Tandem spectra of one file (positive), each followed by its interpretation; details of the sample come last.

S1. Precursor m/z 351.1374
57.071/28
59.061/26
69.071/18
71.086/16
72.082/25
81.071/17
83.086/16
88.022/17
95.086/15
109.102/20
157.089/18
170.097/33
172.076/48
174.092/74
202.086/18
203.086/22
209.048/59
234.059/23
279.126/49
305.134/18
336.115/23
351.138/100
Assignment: Neutral losses: CH2O2 to 305.134. Low-mass fragments fit 109.102 C8H13+, 95.086 C7H11+, 83.086 C6H11+, 81.071 C6H9+, 72.082 C4H10N+, 71.086 C5H11+, 69.071 C5H9+, 59.061 C2H7N2+, 57.071 C4H9+. RT 2083 s.

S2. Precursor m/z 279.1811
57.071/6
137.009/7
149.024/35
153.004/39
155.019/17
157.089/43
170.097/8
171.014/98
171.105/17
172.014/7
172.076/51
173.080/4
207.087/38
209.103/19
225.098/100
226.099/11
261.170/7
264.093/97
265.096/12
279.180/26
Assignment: Low-mass fragments fit 57.071 C4H9+. RT 2084 s.

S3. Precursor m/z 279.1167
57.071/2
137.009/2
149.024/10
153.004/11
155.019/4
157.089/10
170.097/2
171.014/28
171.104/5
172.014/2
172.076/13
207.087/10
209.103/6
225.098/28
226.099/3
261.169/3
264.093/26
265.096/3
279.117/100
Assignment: C14H19N2O2S+; most likely C14H18N2O2S as [M+H]+. No structure assigned. RT 2084 s.

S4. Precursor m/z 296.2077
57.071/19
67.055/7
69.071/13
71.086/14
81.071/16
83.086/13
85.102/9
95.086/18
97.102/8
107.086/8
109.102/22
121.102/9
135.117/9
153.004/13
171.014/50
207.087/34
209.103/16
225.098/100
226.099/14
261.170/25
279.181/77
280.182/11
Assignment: Neutral losses: NH3 to 279.181. Low-mass fragments fit 95.086 C7H11+, 85.102 C6H13+, 83.086 C6H11+, 81.071 C6H9+, 71.086 C5H11+, 69.071 C5H9+, 67.055 C5H7+, 57.071 C4H9+. RT 2084 s.

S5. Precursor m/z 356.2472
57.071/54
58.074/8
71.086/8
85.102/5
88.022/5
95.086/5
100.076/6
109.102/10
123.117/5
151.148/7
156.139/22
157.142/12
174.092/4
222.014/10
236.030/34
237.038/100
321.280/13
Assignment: Low-mass fragments fit 151.148 C11H19+, 123.117 C9H15+, 109.102 C8H13+, 100.076 C5H10NO+, 95.086 C7H11+, 85.102 C6H13+, 71.086 C5H11+, 57.071 C4H9+. RT 2084 s.

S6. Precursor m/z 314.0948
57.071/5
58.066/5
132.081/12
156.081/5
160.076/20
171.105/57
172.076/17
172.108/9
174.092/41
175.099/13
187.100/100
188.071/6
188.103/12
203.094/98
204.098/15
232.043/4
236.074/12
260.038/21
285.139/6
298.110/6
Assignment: Tentative composition C18H17ClNO2+. (p = 0.54). RT 2084 s.
Assigned peaks: 57.071 C4H9+; 58.066 C3H8N+; 132.081 C9H10N+; 156.081 C11H10N+; 160.076 C10H10NO+; 172.076 C11H10NO+; 187.100 C12H13NO+•; 188.071 C11H10NO2+; 203.094 C12H13NO2+•

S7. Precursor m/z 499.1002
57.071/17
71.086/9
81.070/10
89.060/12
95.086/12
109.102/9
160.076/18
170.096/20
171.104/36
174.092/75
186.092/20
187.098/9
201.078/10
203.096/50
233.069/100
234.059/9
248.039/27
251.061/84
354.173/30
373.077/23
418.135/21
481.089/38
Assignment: Low-mass fragments fit 109.102 C8H13+, 95.086 C7H11+, 89.060 C4H9O2+, 81.070 C6H9+, 71.086 C5H11+, 57.071 C4H9+. Tentative formulas, best first: C24H23N2O6S2+ (score 0.37, explains 90%). RT 2085 s.

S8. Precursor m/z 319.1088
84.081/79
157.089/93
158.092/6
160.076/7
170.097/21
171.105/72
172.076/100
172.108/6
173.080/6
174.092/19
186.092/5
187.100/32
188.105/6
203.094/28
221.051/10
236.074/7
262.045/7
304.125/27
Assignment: Low-mass fragments fit 84.081 C5H10N+. Often a marker: 84.081 (lysine or pipecolate immonium); isomers are possible. RT 2085 s.

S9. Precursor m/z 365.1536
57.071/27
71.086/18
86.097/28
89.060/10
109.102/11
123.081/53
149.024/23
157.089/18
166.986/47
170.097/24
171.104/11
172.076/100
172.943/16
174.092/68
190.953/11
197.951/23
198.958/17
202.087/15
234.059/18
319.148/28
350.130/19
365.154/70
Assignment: [M+H]+ of C18H24N2O4S; a weak lead is CC(C)CC(NS(=O)(=O)c1cccc2c(N(C)C)cccc12)C(=O)O or something close to it. (p = 0.50). RT 2086 s.
Chance of each structure for C18H24N2O4S [M+H]+: CC(C)CC(NS(=O)(=O)c1cccc2c(N(C)C)cccc12)C(=O)O: 0.05; CCC(C)C(NS(=O)(=O)c1cccc2c(N(C)C)cccc12)C(=O)O: 0.05; none of these: 0.90
Assigned peaks: 57.071 C4H9+; 71.086 C5H11+; 86.097 C5H12N+; 109.102 C8H13+; 123.081 C8H11O+; 149.024 C8H5O3+; 157.089 C11H11N+•; 172.076 C11H10NO+; 202.087 C12H12NO2+; 234.059 C12H12NO2S+; 319.148 C17H23N2O2S+ (CH2O2 lost); 350.130 C17H22N2O4S+•; 365.154 C18H25N2O4S+ (precursor)

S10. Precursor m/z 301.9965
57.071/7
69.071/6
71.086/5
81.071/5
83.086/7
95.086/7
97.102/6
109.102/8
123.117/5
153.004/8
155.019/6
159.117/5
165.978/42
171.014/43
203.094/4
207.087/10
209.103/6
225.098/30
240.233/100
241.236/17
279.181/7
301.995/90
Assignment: Low-mass fragments fit 97.102 C7H13+, 95.086 C7H11+, 83.086 C6H11+, 81.071 C6H9+, 69.071 C5H9+, 57.071 C4H9+. RT 2086 s.

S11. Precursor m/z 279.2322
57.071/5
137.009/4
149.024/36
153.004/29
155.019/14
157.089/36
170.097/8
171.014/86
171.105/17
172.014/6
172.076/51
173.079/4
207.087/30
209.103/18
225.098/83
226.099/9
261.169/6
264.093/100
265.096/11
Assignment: Low-mass fragments fit 57.071 C4H9+. RT 2086 s.

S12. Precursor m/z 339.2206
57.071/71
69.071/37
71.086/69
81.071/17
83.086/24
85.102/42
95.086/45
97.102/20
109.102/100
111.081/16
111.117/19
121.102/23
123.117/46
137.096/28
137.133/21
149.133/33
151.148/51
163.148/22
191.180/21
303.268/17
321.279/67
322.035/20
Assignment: Low-mass fragments fit 163.148 C12H19+, 151.148 C11H19+, 149.133 C11H17+, 137.133 C10H17+, 123.117 C9H15+, 121.102 C9H13+, 111.117 C8H15+, 111.081 C7H11O+, 109.102 C8H13+, 97.102 C7H13+, 95.086 C7H11+, 85.102 C6H13+, 83.086 C6H11+, 81.071 C6H9+, 71.086 C5H11+, 69.071 C5H9+, 57.071 C4H9+. RT 2087 s.

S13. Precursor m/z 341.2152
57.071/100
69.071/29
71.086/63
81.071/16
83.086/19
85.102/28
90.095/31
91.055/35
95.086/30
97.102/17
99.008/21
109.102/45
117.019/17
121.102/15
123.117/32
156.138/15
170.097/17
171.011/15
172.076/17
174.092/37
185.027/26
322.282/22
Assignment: Tentative composition C19H33O3S+. Another ion of the same compound would help confirm this. (p = 0.86). RT 2087 s.
Assigned peaks: 57.071 C4H9+; 69.071 C5H9+; 71.086 C5H11+; 81.071 C6H9+; 83.086 C6H11+; 85.102 C6H13+; 91.055 C7H7+; 95.086 C7H11+; 97.102 C7H13+; 99.008 C4H3O3+; 109.102 C8H13+; 121.102 C9H13+; 123.117 C9H15+; 171.011 C7H7O3S+; 185.027 C8H9O3S+

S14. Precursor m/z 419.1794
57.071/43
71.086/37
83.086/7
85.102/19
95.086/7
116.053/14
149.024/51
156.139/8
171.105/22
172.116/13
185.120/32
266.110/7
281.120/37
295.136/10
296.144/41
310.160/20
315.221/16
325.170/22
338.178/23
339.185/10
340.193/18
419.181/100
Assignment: Low-mass fragments fit 95.086 C7H11+, 85.102 C6H13+, 83.086 C6H11+, 71.086 C5H11+, 57.071 C4H9+. RT 2087 s.

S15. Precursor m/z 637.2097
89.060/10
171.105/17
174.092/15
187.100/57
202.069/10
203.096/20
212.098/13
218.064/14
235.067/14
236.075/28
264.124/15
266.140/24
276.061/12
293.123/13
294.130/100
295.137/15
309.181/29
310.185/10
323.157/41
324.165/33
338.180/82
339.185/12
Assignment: Low-mass fragments fit 89.060 C4H9O2+. RT 2087 s.

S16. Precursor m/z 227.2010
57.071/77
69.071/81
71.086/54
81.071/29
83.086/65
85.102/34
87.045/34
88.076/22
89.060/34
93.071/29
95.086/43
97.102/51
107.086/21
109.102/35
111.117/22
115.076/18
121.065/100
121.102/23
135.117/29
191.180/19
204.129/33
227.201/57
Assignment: C14H27O2+; most likely C14H26O2 as [M+H]+. No structure assigned. (p = 0.95). RT 2087 s.
Assigned peaks: 57.071 C4H9+; 69.071 C5H9+; 71.086 C5H11+; 81.071 C6H9+; 83.086 C6H11+; 85.102 C6H13+; 87.045 C4H7O2+; 93.071 C7H9+; 95.086 C7H11+; 97.102 C7H13+; 107.086 C8H11+; 109.102 C8H13+; 111.117 C8H15+; 115.076 C6H11O2+; 121.102 C9H13+; 191.180 C14H23+ (2 H2O lost); 227.201 C14H27O2+ (precursor)

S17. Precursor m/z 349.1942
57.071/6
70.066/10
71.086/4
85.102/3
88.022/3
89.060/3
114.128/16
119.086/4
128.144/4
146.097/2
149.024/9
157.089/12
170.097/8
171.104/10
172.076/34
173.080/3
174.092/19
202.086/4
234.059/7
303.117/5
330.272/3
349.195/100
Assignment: C19H29N2O2S+; most likely C19H28N2O2S as [M+H]+. No structure assigned. Likely class: Naphthalenes. This scan alone may not settle the call. (p = 0.84). RT 2088 s.
Chance of each structure for C19H28N2O2S [M+H]+: CCCCN(CCC)S(=O)(=O)c1cccc2c(N(C)C)cccc12 (in silico): 0.12; 5-(dimethylamino)-N-hexyl-N-methylnaphthalene-1-sulfonamide, CCCCCCN(C)S(=O)(=O)c1cccc2c(N(C)C)cccc12: 0.05; CCCCCCCNS(=O)(=O)c1cccc2c(N(C)C)cccc12 (in silico): 0.03; none of these: 0.80
Assigned peaks: 57.071 C4H9+; 70.066 C4H8N+; 71.086 C5H11+; 85.102 C6H13+; 88.022 C3H6NS+; 114.128 C7H16N+; 119.086 C9H11+; 128.144 C8H18N+; 146.097 C10H12N+; 157.089 C11H11N+•; 172.076 C11H10NO+; 202.086 C12H12NO2+; 234.059 C12H12NO2S+; 349.195 C19H29N2O2S+ (precursor)

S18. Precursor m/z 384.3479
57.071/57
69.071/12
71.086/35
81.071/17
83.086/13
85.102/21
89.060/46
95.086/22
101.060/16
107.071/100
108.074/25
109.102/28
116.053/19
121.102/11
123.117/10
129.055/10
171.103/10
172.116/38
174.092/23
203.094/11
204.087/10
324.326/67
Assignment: Tentative composition C23H46NO3+. (p = 0.78). RT 2088 s.
Assigned peaks: 57.071 C4H9+; 69.071 C5H9+; 71.086 C5H11+; 81.071 C6H9+; 83.086 C6H11+; 85.102 C6H13+; 95.086 C7H11+; 101.060 C5H9O2+; 107.071 C4H11O3+; 109.102 C8H13+; 121.102 C9H13+; 123.117 C9H15+; 129.055 C6H9O3+; 324.326 C21H42NO+ (C2H4O2 lost)

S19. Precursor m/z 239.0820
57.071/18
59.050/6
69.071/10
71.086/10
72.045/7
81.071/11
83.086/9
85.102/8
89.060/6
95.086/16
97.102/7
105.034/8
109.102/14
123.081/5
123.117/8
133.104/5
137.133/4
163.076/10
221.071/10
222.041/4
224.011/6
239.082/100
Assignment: Neutral losses: H2O to 221.071. Low-mass fragments fit 123.117 C9H15+, 123.081 C8H11O+, 109.102 C8H13+, 97.102 C7H13+, 95.086 C7H11+, 89.060 C4H9O2+, 85.102 C6H13+, 83.086 C6H11+, 81.071 C6H9+, 72.045 C3H6NO+, 71.086 C5H11+, 69.071 C5H9+, 59.050 C3H7O+, 57.071 C4H9+. Often a marker: 89.060 (polyethylene glycol unit); isomers are possible. RT 2088 s.

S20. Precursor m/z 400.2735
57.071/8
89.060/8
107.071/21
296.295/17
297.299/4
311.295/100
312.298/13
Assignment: Low-mass fragments fit 107.071 C4H11O3+, 89.060 C4H9O2+, 57.071 C4H9+. RT 2088 s.

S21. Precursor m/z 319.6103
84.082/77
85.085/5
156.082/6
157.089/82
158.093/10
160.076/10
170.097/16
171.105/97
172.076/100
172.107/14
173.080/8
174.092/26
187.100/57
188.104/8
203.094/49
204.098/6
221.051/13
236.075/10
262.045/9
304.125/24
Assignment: Low-mass fragments fit 84.082 C5H10N+. Often a marker: 84.082 (lysine or pipecolate immonium); isomers are possible. RT 2088 s.

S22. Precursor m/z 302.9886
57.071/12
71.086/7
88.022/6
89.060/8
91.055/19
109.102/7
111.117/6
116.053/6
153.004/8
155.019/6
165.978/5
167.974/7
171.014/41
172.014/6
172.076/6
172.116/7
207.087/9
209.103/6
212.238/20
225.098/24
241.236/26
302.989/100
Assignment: Low-mass fragments fit 91.055 C7H7+, 89.060 C4H9O2+, 71.086 C5H11+, 57.071 C4H9+. Often a marker: 91.055 (benzyl or tropylium), 89.060 (polyethylene glycol unit); isomers are possible. RT 2089 s.

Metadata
Source given for the study: environmental samples
This injection: material: fracking fluid; method: amino acid targeted analysis
Title: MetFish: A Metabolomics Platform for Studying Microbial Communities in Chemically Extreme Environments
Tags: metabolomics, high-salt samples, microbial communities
